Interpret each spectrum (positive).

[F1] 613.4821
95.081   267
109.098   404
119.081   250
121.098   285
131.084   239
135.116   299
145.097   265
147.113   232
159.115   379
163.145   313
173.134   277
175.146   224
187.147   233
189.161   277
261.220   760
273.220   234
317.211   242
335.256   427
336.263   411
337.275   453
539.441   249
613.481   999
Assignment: Ion formula probably C39H65O5+. RT = 8.3 min

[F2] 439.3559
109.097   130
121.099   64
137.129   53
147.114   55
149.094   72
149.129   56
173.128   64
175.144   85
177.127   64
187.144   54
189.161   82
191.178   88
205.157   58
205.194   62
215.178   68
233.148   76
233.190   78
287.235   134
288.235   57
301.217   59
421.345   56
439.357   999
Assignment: Ion formula C30H47O2+; adduct and structure open. RT = 8.3 min

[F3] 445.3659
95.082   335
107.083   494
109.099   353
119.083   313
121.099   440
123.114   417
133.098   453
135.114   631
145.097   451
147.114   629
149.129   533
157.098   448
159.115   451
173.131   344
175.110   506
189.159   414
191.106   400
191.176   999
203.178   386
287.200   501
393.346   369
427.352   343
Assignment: Likely formula C29H48O3 ([M+H]+, ion C29H49O3+). Some main peaks are unassigned, so the spectrum may be mixed. RT = 8.3 min

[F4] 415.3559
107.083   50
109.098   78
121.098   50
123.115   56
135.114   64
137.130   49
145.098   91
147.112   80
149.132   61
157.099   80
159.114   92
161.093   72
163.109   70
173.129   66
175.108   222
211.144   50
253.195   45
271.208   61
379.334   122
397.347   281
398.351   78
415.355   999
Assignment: Ion formula C28H47O2+; adduct and structure open. A better scan would help confirm this. RT = 8.4 min

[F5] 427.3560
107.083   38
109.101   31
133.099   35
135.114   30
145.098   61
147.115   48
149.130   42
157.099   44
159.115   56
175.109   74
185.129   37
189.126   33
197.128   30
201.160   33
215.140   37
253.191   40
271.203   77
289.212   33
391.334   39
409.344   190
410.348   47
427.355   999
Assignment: Ion formula C29H47O2+; adduct and structure open. A better scan would help confirm this. RT = 8.4 min

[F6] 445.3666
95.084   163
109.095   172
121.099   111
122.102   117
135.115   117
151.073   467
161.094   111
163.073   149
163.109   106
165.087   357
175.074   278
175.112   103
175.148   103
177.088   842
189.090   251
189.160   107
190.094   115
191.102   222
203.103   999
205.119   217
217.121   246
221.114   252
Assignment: Ion formula probably C29H49O3+. A better scan would help confirm this. Some main peaks are unassigned, so the spectrum may be mixed. RT = 8.5 min

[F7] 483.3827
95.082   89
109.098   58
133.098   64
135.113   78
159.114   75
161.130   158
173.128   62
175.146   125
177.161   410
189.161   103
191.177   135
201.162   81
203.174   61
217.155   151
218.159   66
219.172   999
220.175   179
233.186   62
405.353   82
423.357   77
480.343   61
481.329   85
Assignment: Ion formula C32H51O3+; adduct and structure open. A better scan would help confirm this. Some main peaks are unassigned, so the spectrum may be mixed. RT = 8.5 min

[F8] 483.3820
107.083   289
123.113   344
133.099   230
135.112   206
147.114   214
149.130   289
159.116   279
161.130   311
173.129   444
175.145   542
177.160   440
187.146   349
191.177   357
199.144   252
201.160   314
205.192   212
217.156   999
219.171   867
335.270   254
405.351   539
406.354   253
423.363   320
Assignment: Ion formula C32H51O3+; adduct and structure open. A better scan would help confirm this. Some main peaks are unassigned, so the spectrum may be mixed. RT = 8.5 min

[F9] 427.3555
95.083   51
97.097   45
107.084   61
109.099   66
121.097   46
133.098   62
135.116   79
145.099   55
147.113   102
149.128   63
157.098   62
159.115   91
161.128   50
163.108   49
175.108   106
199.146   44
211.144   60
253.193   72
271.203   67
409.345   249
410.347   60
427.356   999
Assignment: Ion formula C29H47O2+; adduct and structure open. A better scan would help confirm this. RT = 8.5 min

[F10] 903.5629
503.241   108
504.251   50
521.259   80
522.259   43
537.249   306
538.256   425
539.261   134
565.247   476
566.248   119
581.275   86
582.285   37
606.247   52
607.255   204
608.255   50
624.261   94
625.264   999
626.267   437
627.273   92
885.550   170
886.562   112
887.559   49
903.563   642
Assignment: Ion formula probably C55H75N4O7+. A better scan would help confirm this. Estimated probability 0.79. RT = 8.5 min.
Peak formulas, by exact mass: 522.259 C29H36N3O6+; 537.249 C32H33N4O4+; 565.247 C33H33N4O5+; 581.275 C34H37N4O5+; 606.247 C37H36NO7+; 607.255 C35H35N4O6+; 625.264 C35H37N4O7+; 885.550 C55H73N4O6+ loss of H2O; 886.562 C55H74N4O6+•; 903.563 precursor

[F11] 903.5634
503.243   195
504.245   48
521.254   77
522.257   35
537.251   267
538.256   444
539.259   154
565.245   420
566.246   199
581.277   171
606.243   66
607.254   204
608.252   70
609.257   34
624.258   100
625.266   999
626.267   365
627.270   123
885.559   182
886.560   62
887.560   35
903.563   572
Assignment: Tentatively C=Cc1c(C)c2cc3nc(c4c5nc(cc6[nH]c(cc1[nH]2)c(C)c6CC)C(C)=C5C(=O)OC4(O)C(=O)OC)C(CCC(=O)OCC=C(C)CCCC(C)CCCC(C)CCCC(C)C)C3C or a related isomer (C55H74N4O7, [M+H]+). A better scan would help confirm this. Estimated probability 0.56. RT = 8.5 min.
Peak formulas, by exact mass: 537.251 C32H33N4O4+; 565.245 C33H33N4O5+; 581.277 C34H37N4O5+; 607.254 C35H35N4O6+; 624.258 C35H36N4O7+•; 625.266 C35H37N4O7+; 903.563 precursor
Ranked candidates for C55H74N4O7 [M+H]+: C=Cc1c(C)c2cc3nc(c4c5nc(cc6[nH]c(cc1[nH]2)c(C)c6CC)C(C)=C5C(=O)OC4(O)C(=O)OC)C(CCC(=O)OCC=C(C)CCCC(C)CCCC(C)CCCC(C)C)C3C, p=0.56; none of these, p=0.44

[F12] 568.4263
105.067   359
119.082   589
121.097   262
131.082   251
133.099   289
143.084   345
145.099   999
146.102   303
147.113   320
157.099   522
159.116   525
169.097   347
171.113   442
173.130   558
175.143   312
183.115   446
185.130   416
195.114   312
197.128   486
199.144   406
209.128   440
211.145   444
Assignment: Small ions: 131.082 C5H11N2O2+, 121.097 C4H13N2O2+. RT = 8.5 min

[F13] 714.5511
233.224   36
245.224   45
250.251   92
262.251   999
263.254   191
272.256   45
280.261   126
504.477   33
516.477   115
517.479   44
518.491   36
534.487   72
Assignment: Ion formula probably C40H76NO9+. A better scan would help confirm this. RT = 8.6 min

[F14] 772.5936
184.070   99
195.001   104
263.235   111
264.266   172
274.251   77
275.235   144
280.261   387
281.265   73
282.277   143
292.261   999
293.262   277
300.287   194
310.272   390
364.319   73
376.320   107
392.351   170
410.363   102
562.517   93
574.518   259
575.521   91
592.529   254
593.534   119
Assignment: Ion formula probably C43H82NO10+. A better scan would help confirm this. RT = 8.6 min

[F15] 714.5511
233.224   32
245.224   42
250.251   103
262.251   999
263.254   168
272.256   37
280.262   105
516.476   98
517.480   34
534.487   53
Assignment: Ion formula probably C40H76NO9+. A better scan would help confirm this. RT = 8.6 min

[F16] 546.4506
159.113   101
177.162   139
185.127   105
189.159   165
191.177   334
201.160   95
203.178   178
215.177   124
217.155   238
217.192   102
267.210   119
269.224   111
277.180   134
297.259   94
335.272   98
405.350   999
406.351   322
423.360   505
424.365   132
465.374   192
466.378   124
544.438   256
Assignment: Ion formula probably C34H60NO4+. Some main peaks are unassigned, so the spectrum may be mixed. RT = 8.7 min

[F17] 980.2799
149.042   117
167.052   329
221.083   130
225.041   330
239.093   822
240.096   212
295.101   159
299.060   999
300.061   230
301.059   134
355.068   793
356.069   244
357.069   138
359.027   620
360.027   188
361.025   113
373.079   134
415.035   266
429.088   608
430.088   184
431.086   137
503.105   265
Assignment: Likely siloxane background ion. Estimated probability 0.95. RT = 8.7 min

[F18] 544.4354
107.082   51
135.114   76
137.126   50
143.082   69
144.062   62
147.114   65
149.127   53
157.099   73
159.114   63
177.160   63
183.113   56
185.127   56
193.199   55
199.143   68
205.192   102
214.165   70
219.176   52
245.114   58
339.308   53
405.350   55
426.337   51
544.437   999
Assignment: Ion formula probably C34H58NO4+. A better scan would help confirm this. RT = 8.7 min

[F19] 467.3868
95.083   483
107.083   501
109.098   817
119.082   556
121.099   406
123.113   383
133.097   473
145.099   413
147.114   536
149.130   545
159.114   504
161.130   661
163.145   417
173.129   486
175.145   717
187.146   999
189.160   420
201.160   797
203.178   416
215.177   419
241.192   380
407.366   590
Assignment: Ion formula C32H51O2+; adduct and structure open. Some main peaks are unassigned, so the spectrum may be mixed. RT = 8.7 min

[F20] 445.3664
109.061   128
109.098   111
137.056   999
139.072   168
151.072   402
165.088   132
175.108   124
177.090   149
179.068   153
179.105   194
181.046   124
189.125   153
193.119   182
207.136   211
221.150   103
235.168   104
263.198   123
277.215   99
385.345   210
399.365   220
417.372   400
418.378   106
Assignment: Ion formula C29H49O3+; adduct and structure open. A better scan would help confirm this. Some main peaks are unassigned, so the spectrum may be mixed. RT = 8.7 min

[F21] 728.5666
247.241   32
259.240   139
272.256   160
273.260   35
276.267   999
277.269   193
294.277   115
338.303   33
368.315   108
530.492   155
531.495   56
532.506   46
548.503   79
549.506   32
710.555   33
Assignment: Ion formula C41H78NO9+; adduct and structure open. A better scan would help confirm this. RT = 8.8 min

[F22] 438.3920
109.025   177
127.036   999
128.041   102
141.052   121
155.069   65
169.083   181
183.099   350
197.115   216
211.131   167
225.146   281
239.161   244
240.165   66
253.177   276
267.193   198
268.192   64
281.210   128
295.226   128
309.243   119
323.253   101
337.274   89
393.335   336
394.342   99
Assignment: Ion formula probably C27H52NO3+. A better scan would help confirm this. Some main peaks are unassigned, so the spectrum may be mixed. RT = 8.8 min

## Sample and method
Source: Atta texana
Acquired on: maXis
Material: fungus garden
Extract: dichloromethane-methanol (2:1)
Setting: fungus garden layer A
Method: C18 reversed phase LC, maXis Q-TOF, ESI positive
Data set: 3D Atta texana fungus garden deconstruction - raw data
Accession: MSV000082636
